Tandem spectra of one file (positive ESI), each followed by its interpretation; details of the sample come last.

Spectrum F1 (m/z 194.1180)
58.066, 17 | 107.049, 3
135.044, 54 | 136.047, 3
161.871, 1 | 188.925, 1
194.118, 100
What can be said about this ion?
[M]+ of C11H16NO2; best candidate, uncertain: (4-carboxyphenyl)methyl-trimethylazanium, C[N+](C)(C)Cc1ccc(C(=O)O)cc1. Confidence 0.58. Elutes at 1.9 min.
Assigned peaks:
58.066 = C3H8N+
107.049 = C7H7O+ (loss of C4H9NO)
135.044 = C8H7O2+ (loss of C3H9N)
194.118 = precursor
Structure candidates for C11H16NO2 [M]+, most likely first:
(4-carboxyphenyl)methyl-trimethylazanium, C[N+](C)(C)Cc1ccc(C(=O)O)cc1, p=0.58
(3-carboxyphenyl)methyl-trimethylazanium, C[N+](C)(C)Cc1cccc(C(=O)O)c1, p=0.06
other, p=0.36

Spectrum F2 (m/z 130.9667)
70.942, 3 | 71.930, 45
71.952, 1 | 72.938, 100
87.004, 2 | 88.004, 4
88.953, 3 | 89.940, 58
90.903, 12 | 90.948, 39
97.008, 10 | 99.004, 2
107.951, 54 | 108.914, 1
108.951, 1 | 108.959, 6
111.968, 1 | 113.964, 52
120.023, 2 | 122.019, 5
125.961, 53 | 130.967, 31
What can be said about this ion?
Likely inorganic or metal-containing ion. Confidence 0.80. Elutes at 2.1 min.

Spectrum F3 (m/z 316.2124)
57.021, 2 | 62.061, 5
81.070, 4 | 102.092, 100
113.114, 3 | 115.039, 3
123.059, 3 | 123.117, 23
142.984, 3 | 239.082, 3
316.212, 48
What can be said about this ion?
Likely formula C16H29NO5 ([M+H]+, ion C16H30NO5+). Confidence 0.89. Elutes at 2.1 min.
Assigned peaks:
62.061 = C2H8NO+
81.070 = C6H9+
102.092 = C5H12NO+
123.117 = C9H15+
316.212 = precursor
Structure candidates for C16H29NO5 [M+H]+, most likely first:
COC(=O)CCC(=O)OCCN1C(C)(C)CC(O)CC1(C)C, p=0.11
CC1(C)CC(OC(=O)CCCC(=O)O)CC(C)(C)N1CCO (in silico), p=0.03
COC(=O)CCC(=O)OC1CC(C)(C)N(CCO)C(C)(C)C1 (in silico), p=0.03
other, p=0.83

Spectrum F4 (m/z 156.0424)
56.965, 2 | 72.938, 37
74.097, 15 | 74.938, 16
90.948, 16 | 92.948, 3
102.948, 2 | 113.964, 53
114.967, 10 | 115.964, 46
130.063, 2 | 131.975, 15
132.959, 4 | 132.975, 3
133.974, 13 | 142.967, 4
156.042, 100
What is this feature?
Likely inorganic or metal-containing ion. Confidence 0.80. Elutes at 2.2 min.

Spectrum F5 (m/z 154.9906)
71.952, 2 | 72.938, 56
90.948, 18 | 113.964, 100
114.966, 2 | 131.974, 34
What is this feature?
Likely inorganic or metal-containing ion. Confidence 0.80. Elutes at 2.3 min.

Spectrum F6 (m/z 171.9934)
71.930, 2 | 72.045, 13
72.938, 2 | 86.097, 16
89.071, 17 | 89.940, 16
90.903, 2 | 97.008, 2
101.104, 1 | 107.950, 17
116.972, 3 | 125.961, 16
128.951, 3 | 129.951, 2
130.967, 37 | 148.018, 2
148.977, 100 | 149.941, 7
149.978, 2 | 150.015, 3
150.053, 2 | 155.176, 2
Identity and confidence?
Likely inorganic or metal-containing ion. Confidence 0.80. Elutes at 2.3 min.

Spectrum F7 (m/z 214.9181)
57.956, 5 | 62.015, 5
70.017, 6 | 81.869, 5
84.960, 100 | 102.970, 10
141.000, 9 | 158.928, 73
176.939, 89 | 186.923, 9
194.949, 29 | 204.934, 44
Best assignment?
Likely inorganic or metal-containing ion. Confidence 0.80. Elutes at 2.3 min.

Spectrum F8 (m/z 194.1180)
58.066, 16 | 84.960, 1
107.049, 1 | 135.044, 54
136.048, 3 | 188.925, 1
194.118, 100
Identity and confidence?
[M]+ of C11H16NO2; best candidate, uncertain: (4-carboxyphenyl)methyl-trimethylazanium, C[N+](C)(C)Cc1ccc(C(=O)O)cc1. Confidence 0.58. Elutes at 2.4 min.
Assigned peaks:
58.066 = C3H8N+
135.044 = C8H7O2+ (loss of C3H9N)
194.118 = precursor
Structure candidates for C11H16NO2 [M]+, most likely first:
(4-carboxyphenyl)methyl-trimethylazanium, C[N+](C)(C)Cc1ccc(C(=O)O)cc1, p=0.58
(3-carboxyphenyl)methyl-trimethylazanium, C[N+](C)(C)Cc1cccc(C(=O)O)c1, p=0.06
other, p=0.36

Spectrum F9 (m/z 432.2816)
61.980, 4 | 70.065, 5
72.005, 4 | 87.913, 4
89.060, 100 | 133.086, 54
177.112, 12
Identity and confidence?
Likely Nonaethylene glycol, OCCOCCOCCOCCOCCOCCOCCOCCOCCO (C18H38O10, [M+NH4]+). Likely class: Organooxygen compounds. Confidence 0.86. Elutes at 2.7 min.
Assigned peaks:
89.060 = C4H9O2+
133.086 = C6H13O3+
177.112 = C8H17O4+
Structure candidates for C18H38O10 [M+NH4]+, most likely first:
Nonaethylene glycol, OCCOCCOCCOCCOCCOCCOCCOCCOCCO, p=0.86
other, p=0.14

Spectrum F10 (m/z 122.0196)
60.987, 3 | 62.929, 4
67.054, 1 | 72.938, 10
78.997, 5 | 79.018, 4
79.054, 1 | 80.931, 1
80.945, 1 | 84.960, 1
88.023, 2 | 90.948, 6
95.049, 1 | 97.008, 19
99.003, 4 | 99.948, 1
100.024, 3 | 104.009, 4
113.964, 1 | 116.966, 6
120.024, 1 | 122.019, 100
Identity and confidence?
Mass differences fit H2O to 104.009. Elutes at 2.7 min.

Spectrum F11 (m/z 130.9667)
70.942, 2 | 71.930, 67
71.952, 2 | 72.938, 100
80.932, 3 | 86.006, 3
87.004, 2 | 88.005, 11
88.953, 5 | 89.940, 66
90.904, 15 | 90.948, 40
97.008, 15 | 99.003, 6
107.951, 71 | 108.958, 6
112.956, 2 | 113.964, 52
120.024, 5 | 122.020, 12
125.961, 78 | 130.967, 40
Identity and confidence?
Likely iron adduct ion: FeC2H5NO2+. Confidence 0.97. Elutes at 2.7 min.

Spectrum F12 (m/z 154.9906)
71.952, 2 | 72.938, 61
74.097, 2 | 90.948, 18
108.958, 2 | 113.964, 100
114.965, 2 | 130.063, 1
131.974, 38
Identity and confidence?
Likely inorganic or metal-containing ion. Confidence 0.80. Elutes at 2.8 min.

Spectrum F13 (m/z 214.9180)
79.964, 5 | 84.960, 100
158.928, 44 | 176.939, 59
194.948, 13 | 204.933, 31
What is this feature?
Likely inorganic or metal-containing ion. Confidence 0.80. Elutes at 2.8 min.

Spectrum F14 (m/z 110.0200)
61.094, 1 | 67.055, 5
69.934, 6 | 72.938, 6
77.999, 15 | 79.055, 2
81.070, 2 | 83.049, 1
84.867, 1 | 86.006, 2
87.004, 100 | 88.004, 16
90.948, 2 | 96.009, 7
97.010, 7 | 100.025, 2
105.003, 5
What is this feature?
Likely magnesium adduct ion: MgC2H4N3O+. A better scan would help confirm this. Confidence 0.89. Elutes at 2.9 min.

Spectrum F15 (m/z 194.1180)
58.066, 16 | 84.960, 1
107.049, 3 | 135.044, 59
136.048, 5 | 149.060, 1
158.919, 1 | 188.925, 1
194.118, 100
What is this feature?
[M]+ of C11H16NO2; best candidate, uncertain: (4-carboxyphenyl)methyl-trimethylazanium, C[N+](C)(C)Cc1ccc(C(=O)O)cc1. Confidence 0.58. Elutes at 2.9 min.
Assigned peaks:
58.066 = C3H8N+
107.049 = C7H7O+ (loss of C4H9NO)
135.044 = C8H7O2+ (loss of C3H9N)
194.118 = precursor
Structure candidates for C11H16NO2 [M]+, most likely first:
(4-carboxyphenyl)methyl-trimethylazanium, C[N+](C)(C)Cc1ccc(C(=O)O)cc1, p=0.58
(3-carboxyphenyl)methyl-trimethylazanium, C[N+](C)(C)Cc1cccc(C(=O)O)c1, p=0.06
other, p=0.36

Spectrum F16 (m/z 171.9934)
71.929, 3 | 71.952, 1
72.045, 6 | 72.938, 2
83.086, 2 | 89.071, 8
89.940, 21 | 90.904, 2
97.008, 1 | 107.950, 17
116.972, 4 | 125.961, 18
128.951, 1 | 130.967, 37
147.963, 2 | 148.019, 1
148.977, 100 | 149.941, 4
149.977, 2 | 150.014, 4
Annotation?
Likely inorganic or metal-containing ion. Confidence 0.80. Elutes at 2.9 min.

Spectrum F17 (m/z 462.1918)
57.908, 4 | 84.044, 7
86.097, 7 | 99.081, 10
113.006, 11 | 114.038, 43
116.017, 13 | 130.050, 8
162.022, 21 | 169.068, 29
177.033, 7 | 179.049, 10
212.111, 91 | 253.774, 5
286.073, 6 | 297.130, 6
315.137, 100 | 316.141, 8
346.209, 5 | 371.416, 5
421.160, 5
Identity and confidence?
Tentative composition C19H32N3O8S+. A better scan would help confirm this. Confidence 0.64. Elutes at 3.1 min.
Assigned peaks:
84.044 = C4H6NO+
86.097 = C5H12N+
99.081 = C6H11O+
113.006 = C5H5OS+
114.038 = C5H8NS+
116.017 = C4H6NOS+
130.050 = C5H8NO3+
162.022 = C5H8NO3S+
169.068 = C9H13OS+
212.111 = C11H18NOS+
297.130 = C10H21N2O8+
315.137 = C14H23N2O4S+

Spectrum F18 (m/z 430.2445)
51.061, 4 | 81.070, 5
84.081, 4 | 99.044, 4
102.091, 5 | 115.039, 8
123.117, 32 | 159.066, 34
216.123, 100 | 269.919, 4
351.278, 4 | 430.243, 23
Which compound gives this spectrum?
Likely COC(=O)CCC(=O)OCCN1C(C)(C)CC(OC(=O)CCC(=O)OC)CC1(C)C (C21H35NO8, [M+H]+). Confidence 0.77. Elutes at 3.2 min.
Assigned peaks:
81.070 = C6H9+
84.081 = C5H10N+ tetrahydropyridinium (piperidine type)
99.044 = C5H7O2+
102.091 = C5H12NO+
115.039 = C5H7O3+
123.117 = C9H15+
159.066 = C7H11O4+
216.123 = C10H18NO4+
430.243 = precursor
Structure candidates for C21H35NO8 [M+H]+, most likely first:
COC(=O)CCC(=O)OCCN1C(C)(C)CC(OC(=O)CCC(=O)OC)CC1(C)C, p=0.77
other, p=0.23

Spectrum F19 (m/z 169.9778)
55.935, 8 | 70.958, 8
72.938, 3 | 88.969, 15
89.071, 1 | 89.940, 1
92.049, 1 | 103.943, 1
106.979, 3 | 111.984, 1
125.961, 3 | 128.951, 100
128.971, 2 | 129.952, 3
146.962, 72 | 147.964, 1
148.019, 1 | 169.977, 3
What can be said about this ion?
Likely inorganic or metal-containing ion. Confidence 0.80. Elutes at 3.3 min.

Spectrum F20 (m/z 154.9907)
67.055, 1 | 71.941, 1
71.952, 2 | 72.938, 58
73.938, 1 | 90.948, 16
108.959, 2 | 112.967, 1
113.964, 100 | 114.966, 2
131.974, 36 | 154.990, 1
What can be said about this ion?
Likely inorganic or metal-containing ion. Confidence 0.80. Elutes at 3.3 min.

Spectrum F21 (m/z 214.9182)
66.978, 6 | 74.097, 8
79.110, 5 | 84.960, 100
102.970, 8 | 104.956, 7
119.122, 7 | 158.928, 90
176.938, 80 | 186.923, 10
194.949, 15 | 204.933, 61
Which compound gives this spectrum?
Likely inorganic or metal-containing ion. Confidence 0.80. Elutes at 3.4 min.

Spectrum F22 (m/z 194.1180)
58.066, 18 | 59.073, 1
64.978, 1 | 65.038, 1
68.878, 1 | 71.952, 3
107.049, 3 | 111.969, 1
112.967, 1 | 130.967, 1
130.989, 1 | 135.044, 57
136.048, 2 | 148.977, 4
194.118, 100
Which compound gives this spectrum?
[M]+ of C11H16NO2; best candidate, uncertain: (4-carboxyphenyl)methyl-trimethylazanium, C[N+](C)(C)Cc1ccc(C(=O)O)cc1. Confidence 0.57. Elutes at 3.4 min.
Assigned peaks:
58.066 = C3H8N+
107.049 = C7H7O+ (loss of C4H9NO)
135.044 = C8H7O2+ (loss of C3H9N)
194.118 = precursor
Structure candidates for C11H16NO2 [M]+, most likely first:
(4-carboxyphenyl)methyl-trimethylazanium, C[N+](C)(C)Cc1ccc(C(=O)O)cc1, p=0.57
(3-carboxyphenyl)methyl-trimethylazanium, C[N+](C)(C)Cc1cccc(C(=O)O)c1, p=0.06
other, p=0.37

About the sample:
Sample origin: Mus musculus
Acquired on: Q Exactive
Study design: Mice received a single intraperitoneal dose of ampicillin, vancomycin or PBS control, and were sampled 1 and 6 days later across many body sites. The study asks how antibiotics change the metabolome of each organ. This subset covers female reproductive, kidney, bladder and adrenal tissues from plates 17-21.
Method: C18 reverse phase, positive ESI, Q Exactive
Material: bladder
Sex: female
Extract: methanol-water (1:1)
Title: ABX 3D Mouse Plates 17-21
